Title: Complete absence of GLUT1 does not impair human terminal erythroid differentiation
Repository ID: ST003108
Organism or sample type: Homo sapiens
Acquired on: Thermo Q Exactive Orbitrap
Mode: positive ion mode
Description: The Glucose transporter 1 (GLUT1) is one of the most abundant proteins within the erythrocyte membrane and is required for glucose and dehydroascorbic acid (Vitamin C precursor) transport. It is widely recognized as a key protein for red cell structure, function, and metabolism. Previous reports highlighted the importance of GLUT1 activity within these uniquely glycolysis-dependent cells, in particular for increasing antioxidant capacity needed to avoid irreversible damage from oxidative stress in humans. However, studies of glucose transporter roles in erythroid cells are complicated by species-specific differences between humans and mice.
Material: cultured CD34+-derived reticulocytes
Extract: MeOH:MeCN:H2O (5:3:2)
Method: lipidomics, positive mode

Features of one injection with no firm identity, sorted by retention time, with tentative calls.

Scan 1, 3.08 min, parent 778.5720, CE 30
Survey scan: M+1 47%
strong (>30%): 97.1017 [C7H13+] 69.0706 [C5H9+] 83.0861 [C6H11+] 57.0708 [C4H9+] 637.5533 95.0860 [C7H11+] 55.0551 [C4H7+] 184.0730 [C5H15NO4P+] 92.1038 81.0705 [C6H9+]
Call: Tentative composition C45H81NO7P+. This scan alone may not settle the call. Estimated probability 0.84.

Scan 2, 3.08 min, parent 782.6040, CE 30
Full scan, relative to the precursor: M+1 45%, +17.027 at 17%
strong (>30%): 184.0733 [C5H15NO4P+]
medium (5-30%): 86.0971 [C5H12N+]
weak (<5%): 92.1033 124.9997 146.9820
Call: Tentative composition C45H85NO7P+.

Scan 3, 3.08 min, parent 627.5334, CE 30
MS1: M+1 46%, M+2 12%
strong (>30%): 57.0708 [C4H9+] 341.3059 [C21H41O3+] 71.0863 [C5H11+] 95.0862 [C7H11+] 81.0707 [C6H9+] 92.1037 91.0548 [C7H7+] 67.0550 [C5H7+] 105.0701 [C8H9+] 85.1017 [C6H13+]
Call: Tentative composition C41H71O4+. Estimated probability 0.51.

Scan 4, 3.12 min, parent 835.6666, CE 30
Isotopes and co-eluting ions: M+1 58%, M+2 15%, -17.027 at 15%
strong (>30%): 184.0733 [C5H15NO4P+]
medium (5-30%): 86.0970 [C5H12N+]
weak (<5%): 124.9999 [C2H6O4P+] 92.1016 284.8998
Call: Likely formula C49H91N2O6P ([M+H]+, ion C49H92N2O6P+). This scan alone may not settle the call. Estimated probability 0.80.

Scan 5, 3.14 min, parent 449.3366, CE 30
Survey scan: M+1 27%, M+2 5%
strong (>30%): 59.0612 [C2H7N2+]
medium (5-30%): 92.1017
weak (<5%): 441.4446 181.0354
Call: Tentative composition C26H45N2O4+. This scan alone may not settle the call. Estimated probability 0.70.

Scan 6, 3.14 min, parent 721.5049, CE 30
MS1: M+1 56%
strong (>30%): 59.0612 [C2H7N2+]
Call: Tentative composition C44H70N2O4P+. This ion alone may not settle the call. Estimated probability 0.69.

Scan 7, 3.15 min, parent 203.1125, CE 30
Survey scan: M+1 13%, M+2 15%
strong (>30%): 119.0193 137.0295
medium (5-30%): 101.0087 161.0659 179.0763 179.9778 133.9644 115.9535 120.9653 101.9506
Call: Likely magnesium adduct ion: MgC8H19O4+. Estimated probability 0.80.

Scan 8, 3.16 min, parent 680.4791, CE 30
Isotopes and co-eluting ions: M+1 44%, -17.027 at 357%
strong (>30%): 495.2656 [C30H40O4P+ (loss of C12H27N)] 551.3286 [C34H48O4P+ (loss of C8H19N)] 607.3906 [C38H56O4P+ (loss of C4H11N)] 439.2027 [C26H32O4P+]
medium (5-30%): 663.4517 383.1399
weak (<5%): 55.0298 57.0707 495.1909 92.1051
Call: [M+NH4]+ of C42H63O4P, probably Tris(2,4-di-tert-butylphenyl)phosphate, CC(C)(C)c1ccc(OP(=O)(Oc2ccc(C(C)(C)C)cc2C(C)(C)C)Oc2ccc(C(C)(C)C)cc2C(C)(C)C)c(C(C)(C)C)c1. Estimated probability 0.84.
Chance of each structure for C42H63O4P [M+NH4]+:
  Tris(2,4-di-tert-butylphenyl)phosphate, CC(C)(C)c1ccc(OP(=O)(Oc2ccc(C(C)(C)C)cc2C(C)(C)C)Oc2ccc(C(C)(C)C)cc2C(C)(C)C)c(C(C)(C)C)c1 (84%)
  none of these (16%)

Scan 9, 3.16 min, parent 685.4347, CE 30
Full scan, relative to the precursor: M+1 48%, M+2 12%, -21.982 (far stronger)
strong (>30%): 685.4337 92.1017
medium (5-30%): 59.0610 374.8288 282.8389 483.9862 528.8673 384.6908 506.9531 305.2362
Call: Tentative composition C42H63NaO4P+. This ion alone may not settle the call.

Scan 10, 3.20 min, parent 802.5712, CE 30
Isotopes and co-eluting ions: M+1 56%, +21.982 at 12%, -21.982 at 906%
strong (>30%): 120.9662 164.0081 [C2H8NNaO4P+] 184.0735 759.5303 [C43H77NaO7P+ (loss of C2H5N)] 92.1043 661.5480
medium (5-30%): 491.2531 [C25H41NaO6P+] 95.0860 [C7H11+] 67.0549 [C5H7+] 735.3633
Call: The ion is C45H82NNaO7P+. This ion alone may not settle the call. Estimated probability 0.98.

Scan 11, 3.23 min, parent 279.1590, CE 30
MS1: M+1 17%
strong (>30%): 149.0233 [C8H5O3+ (loss of C8H18O)] 98.9757
medium (5-30%): 116.9862 176.9827 57.0708 [C4H9+] 177.0438 158.9733 134.9967
weak (<5%): 71.0863 [C5H11+] 153.9669
Call: Tentatively MEHP, CCCCC(CC)COC(=O)c1ccccc1C(=O)O (C16H22O4, [M+H]+). Estimated probability 0.55.
Chance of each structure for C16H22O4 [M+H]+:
  MEHP, CCCCC(CC)COC(=O)c1ccccc1C(=O)O (55%)
  Dibutyl phthalate, CCCCOC(=O)c1ccccc1C(=O)OCCCC (8%)
  Octyl hydrogen phthalate, CCCCCCCCOC(=O)c1ccccc1C(=O)O (6%)
  Diisobutyl phthalate, CC(C)COC(=O)c1ccccc1C(=O)OCC(C)C (4%)
  none of these (27%)

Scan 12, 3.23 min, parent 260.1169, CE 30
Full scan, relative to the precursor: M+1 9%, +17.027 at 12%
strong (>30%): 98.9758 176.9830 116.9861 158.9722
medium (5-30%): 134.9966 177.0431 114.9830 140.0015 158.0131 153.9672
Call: Likely calcium adduct ion: CaC10H22NO4+. Estimated probability 0.93.

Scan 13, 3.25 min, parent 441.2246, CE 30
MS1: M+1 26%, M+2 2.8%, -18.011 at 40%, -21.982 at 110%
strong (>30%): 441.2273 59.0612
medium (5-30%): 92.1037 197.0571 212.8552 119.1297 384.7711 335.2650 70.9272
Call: The ion is C24H34NaO6+. This ion alone may not settle the call. Some main peaks are unassigned, so the spectrum may be mixed.

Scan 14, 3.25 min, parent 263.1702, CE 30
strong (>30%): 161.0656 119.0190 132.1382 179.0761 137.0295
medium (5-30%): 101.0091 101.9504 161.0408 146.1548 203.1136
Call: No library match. No confident formula. By mass alone: 132.1382 C7H18NO+. The spectrum may be mixed.

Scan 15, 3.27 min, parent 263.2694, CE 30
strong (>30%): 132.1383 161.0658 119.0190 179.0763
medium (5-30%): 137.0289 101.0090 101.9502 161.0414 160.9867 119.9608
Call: Tentative composition C14H35N2O2+. Some main peaks are unassigned, so the spectrum may be mixed. The spectrum may be mixed.

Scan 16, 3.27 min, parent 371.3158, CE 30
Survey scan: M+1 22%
strong (>30%): 129.0547 [C6H9O3+] 111.0442 [C6H7O2+] 101.0599 [C5H9O2+] 285.0075
medium (5-30%): 147.0649 [C6H11O4+] 71.0863 [C5H11+] 73.0476 59.0612 92.1019 91.0576
Call: [M+H]+ of C22H42O4; probably Di(2-ethylhexyl) adipate, CCCCC(CC)COC(=O)CCCCC(=O)OCC(CC)CCCC or a near isomer. Estimated probability 0.74.
Chance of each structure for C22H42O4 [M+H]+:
  Di(2-ethylhexyl) adipate, CCCCC(CC)COC(=O)CCCCC(=O)OCC(CC)CCCC (29%)
  Dioctyl adipate, CCCCCCCCOC(=O)CCCCC(=O)OCCCCCCCC (13%)
  none of these (58%)

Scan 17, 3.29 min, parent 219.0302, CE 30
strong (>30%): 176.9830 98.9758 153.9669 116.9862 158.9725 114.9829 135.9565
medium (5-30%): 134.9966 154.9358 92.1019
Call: Reads as inorganic or metal-containing ion. Estimated probability 0.80. The spectrum may be mixed.

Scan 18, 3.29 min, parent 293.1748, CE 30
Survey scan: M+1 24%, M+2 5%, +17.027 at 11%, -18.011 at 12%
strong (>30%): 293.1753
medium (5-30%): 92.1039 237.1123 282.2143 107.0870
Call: Tentative composition C17H25O4+. This scan alone may not settle the call.

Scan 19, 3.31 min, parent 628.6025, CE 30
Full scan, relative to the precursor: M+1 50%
strong (>30%): 262.2528 [C18H32N+]
medium (5-30%): 264.2679 280.2636 [C18H34NO+] 95.0862 [C7H11+] 250.2536 [C17H32N+] 92.1056
weak (<5%): 628.5938 94.0657 [C6H8N+] 215.9408 59.0614
Call: A weak lead: Cer 42:3;O2, C42H79NO3, [M+H-H2O]+. Estimated probability 0.55.

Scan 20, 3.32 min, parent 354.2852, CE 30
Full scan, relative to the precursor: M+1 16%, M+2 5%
strong (>30%): 103.0757 [C5H11O2+] 92.1026
medium (5-30%): 59.0501 [C3H7O+] 333.3513 336.9269 74.9889 148.1078 94.0649
Call: Likely formula C17H36O6 ([M+NH4]+, ion C17H40NO6+). Class: Organooxygen compounds. This scan alone may not settle the call. Estimated probability 0.88.
Chance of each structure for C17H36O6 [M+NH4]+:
  CCCCOCCOCCOCOCCOCCOCCCC (38%)
  none of these (62%)

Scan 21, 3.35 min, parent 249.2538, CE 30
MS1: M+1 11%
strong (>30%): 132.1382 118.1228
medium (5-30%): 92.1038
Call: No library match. No confident formula. By mass alone: 132.1382 C7H18NO+, 118.1228 C6H16NO+.

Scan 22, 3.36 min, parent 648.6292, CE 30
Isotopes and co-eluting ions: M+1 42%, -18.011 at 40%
strong (>30%): 264.2683 [C18H34N+]
medium (5-30%): 92.1034 486.4808 [C34H62O+•] 131.8429
Call: Tentative composition C42H82NO3+. Estimated probability 0.81.

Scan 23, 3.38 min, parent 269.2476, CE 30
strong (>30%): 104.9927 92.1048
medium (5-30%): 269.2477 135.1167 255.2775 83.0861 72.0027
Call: Tentative composition C17H33O2+. This scan alone may not settle the call. Some main peaks are unassigned, so the spectrum may be mixed. The spectrum may be mixed.

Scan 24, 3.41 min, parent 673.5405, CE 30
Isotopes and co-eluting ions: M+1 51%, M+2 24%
strong (>30%): 57.0706 [C4H9+] 71.0863 [C5H11+] 92.1053 333.1693 [C19H25O5+] 73.1008 [C5H13+] 369.9371 90.0461 [C7H6+•] 54.9543
Call: Tentative composition C42H73O6+. Estimated probability 0.74.
Chance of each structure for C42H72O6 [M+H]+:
  CCCCCCCCCCCCCOC(=O)c1ccc(C(=O)OCCCCCCCC(C)C)c(C(=O)OCCCCCCCC(C)C)c1 (20%)
  none of these (80%)

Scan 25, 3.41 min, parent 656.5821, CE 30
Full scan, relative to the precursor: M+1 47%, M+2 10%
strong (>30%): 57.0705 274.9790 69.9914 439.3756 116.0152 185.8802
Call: Tentative composition C39H78NO6+.

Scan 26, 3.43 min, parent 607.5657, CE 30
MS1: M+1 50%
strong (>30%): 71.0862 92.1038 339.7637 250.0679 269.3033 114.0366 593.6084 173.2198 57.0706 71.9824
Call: Tentative composition C39H75O4+.

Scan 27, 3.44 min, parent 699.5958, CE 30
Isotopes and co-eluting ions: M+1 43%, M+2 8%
strong (>30%): 105.0008 [C3H5O2S+] 57.0707 [C4H9+]
medium (5-30%): 85.1017 [C6H13+] 71.0861 [C5H11+] 92.1056 92.1005 77.0064 [C2H5OS+] 458.1221 123.0112 [C3H7O3S+] 73.0292 [C3H5O2+]
Call: Likely formula C42H82O5S ([M+H]+, ion C42H83O5S+). This scan alone may not settle the call. Estimated probability 0.82.
Chance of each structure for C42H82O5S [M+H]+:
  octadecyl 3-(3-octadecoxy-3-oxopropyl)sulfinylpropanoate, CCCCCCCCCCCCCCCCCCOC(=O)CCS(=O)CCC(=O)OCCCCCCCCCCCCCCCCCC (30%)
  CC(C)CCCCCCCCCCCCCCCOC(=O)CC[S+]([O-])CCC(=O)OCCCCCCCCCCCCCCCC(C)C (in silico) (3%)
  none of these (67%)

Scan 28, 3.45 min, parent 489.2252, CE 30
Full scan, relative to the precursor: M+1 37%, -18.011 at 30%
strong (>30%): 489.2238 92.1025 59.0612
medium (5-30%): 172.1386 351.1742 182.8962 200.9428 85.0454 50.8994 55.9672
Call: The ion is C28H34NaO6+. This ion alone may not settle the call. Some main peaks are unassigned, so the spectrum may be mixed.

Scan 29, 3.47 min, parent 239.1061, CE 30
strong (>30%): 239.1059 [C8H19N2O4S+ (precursor)] 89.0604 [C4H9O2+ (loss of C4H10N2O2S)]
medium (5-30%): 92.1011 133.0856 [C6H13O3+ (loss of C2H6N2OS)] 92.1063 102.1284 [C6H16N+ (loss of C2H3NO4S)] 131.1176 [C6H15N2O+ (loss of C2H4O3S)] 99.0638 70.9301
Call: Tentative composition C8H19N2O4S+. This spectrum alone may not be enough to confirm it. Estimated probability 0.74. The spectrum may be mixed.
Chance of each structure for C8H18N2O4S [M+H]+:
  4-(2-Hydroxyethyl)-1-piperazineethanesulfonic acid, O=S(=O)(O)CCN1CCN(CCO)CC1 (35%)
  none of these (65%)

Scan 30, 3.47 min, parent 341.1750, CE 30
strong (>30%): 173.0959 [C12H13O+ (loss of C9H12O3)] 299.0609
medium (5-30%): 135.0801 [C9H11O+] 265.7917 58.9294
Call: Tentative composition C21H25O4+. Estimated probability 0.83. The spectrum may be mixed.
Chance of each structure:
  COc1ccc2c(c1)CCCC=C2c1cc(OC)c(OC)c(OC)c1 as [M+H]+ (8%)
  CC12C=CC(=O)C=C1CCC1C2C(O)CC2(C)C1CC1OC12C(=O)CO as [M+H-H2O]+ (4%)
  none of these (88%)

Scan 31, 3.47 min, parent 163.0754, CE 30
strong (>30%): 105.0338 [C7H5O+ (loss of C3H6O)] 163.0749 [C10H11O2+ (precursor)]
medium (5-30%): 107.0860 [C8H11+ (loss of C2O2)] 135.0809 [C9H11O+ (loss of CO)] 93.9233 99.1310 69.0510 68.0271
Call: Tentative composition C10H11O2+. Estimated probability 0.74. The spectrum may be mixed.
Chance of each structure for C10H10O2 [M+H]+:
  3-methyl-2,4-benzodioxepine, CC1OC=c2ccccc2=CO1 (27%)
  Allyl benzoate, C=CCOC(=O)c1ccccc1 (8%)
  1-(7-methoxycyclohepta-1,3,4,6-tetraen-1-yl)ethanone, COC1=CC=C=CC=C1C(C)=O (7%)
  none of these (58%)

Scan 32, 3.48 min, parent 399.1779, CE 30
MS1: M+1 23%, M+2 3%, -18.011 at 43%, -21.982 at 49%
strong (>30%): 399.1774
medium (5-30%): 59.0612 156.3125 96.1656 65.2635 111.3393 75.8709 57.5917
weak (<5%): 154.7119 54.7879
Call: The ion is C21H28NaO6+. This ion alone may not settle the call.

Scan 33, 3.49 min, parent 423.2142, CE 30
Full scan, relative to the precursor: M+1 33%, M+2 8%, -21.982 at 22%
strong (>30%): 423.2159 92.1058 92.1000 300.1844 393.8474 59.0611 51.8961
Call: The ion is C24H32NaO5+. This ion alone may not settle the call. Some main peaks are unassigned, so the spectrum may be mixed.

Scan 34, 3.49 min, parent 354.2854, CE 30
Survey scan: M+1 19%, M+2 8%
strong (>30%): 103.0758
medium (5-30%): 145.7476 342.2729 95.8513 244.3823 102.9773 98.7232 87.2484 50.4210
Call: Tentative composition C17H40NO6+. This scan alone may not settle the call. Some main peaks are unassigned, so the spectrum may be mixed.
